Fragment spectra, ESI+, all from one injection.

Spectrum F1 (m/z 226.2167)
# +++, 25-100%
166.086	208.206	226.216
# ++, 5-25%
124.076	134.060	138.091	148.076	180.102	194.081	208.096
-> Best ion formula, uncertain: C14H28NO+. This scan alone may not settle the call. Observed at 4.7 min.

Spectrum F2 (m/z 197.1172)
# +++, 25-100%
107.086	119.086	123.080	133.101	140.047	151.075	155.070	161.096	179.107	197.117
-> [M+H]+ of C11H16O3; probably Loliolide, CC1(C)CC(O)CC2(C)OC(=O)C=C12 or a near isomer. Likely class: Benzofurans. (p = 0.74). Observed at 4.8 min.
Annotated peaks: 197.117 = C11H17O3+ (precursor); 179.107 = C11H15O2+ (loss of H2O); 161.096 = C11H13O+ (loss of 2 H2O); 155.070 = C8H11O3+ (loss of C3H6); 151.075 = C9H11O2+ (loss of C2H6O); 140.047 = C7H8O3+•; 133.101 = C10H13+ (loss of CH2O2 + H2O); 123.080 = C8H11O+ (loss of C3H6O2); 119.086 = C9H11+ (loss of C2H6O3); 107.086 = C8H11+ (loss of C3H6O3)
Possible structures for C11H16O3 [M+H]+ (probability): 0.39 Loliolide, CC1(C)CC(O)CC2(C)OC(=O)C=C12; 0.61 something else

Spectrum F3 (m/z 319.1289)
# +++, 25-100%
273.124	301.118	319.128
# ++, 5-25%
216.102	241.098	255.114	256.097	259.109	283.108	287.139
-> Ion C16H19N2O5+, likely [M+H]+ of C16H18N2O5; structure open. (p = 0.88). Observed at 5.1 min.
Annotated peaks: 319.128 = C16H19N2O5+ (precursor); 301.118 = C16H17N2O4+ (loss of H2O); 283.108 = C16H15N2O3+ (loss of 2 H2O); 273.124 = C15H17N2O3+ (loss of CH2O2); 256.097 = C15H14NO3+ (loss of CH5NO2); 216.102 = C13H14NO2+ (loss of C3H5NO3)

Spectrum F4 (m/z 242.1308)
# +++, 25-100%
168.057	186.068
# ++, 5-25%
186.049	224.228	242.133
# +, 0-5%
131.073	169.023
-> Tentatively threo-Dihydrobupropion, CC(NC(C)(C)C)C(O)c1cccc(Cl)c1 (C13H20ClNO, [M+H]+). (p = 0.69). Observed at 5.5 min.
Annotated peaks: 186.068 = C9H13ClNO+ (loss of C4H8); 168.057 = C9H11ClN+ (loss of C4H10O)
Possible structures for C13H20ClNO [M+H]+ (probability): 0.69 threo-Dihydrobupropion, CC(NC(C)(C)C)C(O)c1cccc(Cl)c1; 0.31 something else

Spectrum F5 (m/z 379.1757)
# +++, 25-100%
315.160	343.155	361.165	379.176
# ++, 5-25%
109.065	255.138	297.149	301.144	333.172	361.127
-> Ion C20H27O7+, likely [M+H]+ of C20H26O7; structure open. (p = 0.90). Observed at 5.6 min.
Annotated peaks: 379.176 = C20H27O7+ (precursor); 361.165 = C20H25O6+ (loss of H2O); 343.155 = C20H23O5+ (loss of 2 H2O); 297.149 = C19H21O3+ (loss of CH6O4); 255.138 = C17H19O2+ (loss of C3H8O5); 109.065 = C7H9O+

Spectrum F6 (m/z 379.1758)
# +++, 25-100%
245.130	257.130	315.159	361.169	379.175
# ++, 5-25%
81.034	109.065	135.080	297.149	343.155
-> Ion C20H27O7+, likely [M+H]+ of C20H26O7; structure open. (p = 0.78). Observed at 6.0 min.
Annotated peaks: 379.175 = C20H27O7+ (precursor); 315.159 = C19H23O4+ (loss of CH2O2 + H2O); 297.149 = C19H21O3+ (loss of CH6O4); 135.080 = C9H11O+; 109.065 = C7H9O+; 81.034 = C5H5O+

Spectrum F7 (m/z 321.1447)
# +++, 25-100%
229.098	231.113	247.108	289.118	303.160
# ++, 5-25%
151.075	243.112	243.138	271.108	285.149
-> Ion C16H21N2O5+, likely [M+H]+ of C16H20N2O5; structure open. (p = 0.80). Observed at 6.1 min.
Annotated peaks: 289.118 = C15H17N2O4+ (loss of CH4O); 271.108 = C15H15N2O3+ (loss of CH6O2); 247.108 = C13H15N2O3+ (loss of C3H6O2); 231.113 = C13H15N2O2+ (loss of C3H6O3); 229.098 = C13H13N2O2+ (loss of C3H8O3); 151.075 = C9H11O2+ (loss of C7H10N2O3)

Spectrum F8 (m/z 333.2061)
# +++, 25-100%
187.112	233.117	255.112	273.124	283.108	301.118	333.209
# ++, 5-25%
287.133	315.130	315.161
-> The ion is C20H29O4+. Observed at 6.2 min.

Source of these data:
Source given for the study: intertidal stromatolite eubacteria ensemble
Mass spectrometer: Q Exactive
Study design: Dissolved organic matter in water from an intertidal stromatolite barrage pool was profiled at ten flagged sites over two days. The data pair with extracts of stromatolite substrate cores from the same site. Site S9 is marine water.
Setting: stromatolite barrage pool
Method: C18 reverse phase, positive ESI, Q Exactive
Material: pool water (dissolved organic matter)
Site: S10
Title: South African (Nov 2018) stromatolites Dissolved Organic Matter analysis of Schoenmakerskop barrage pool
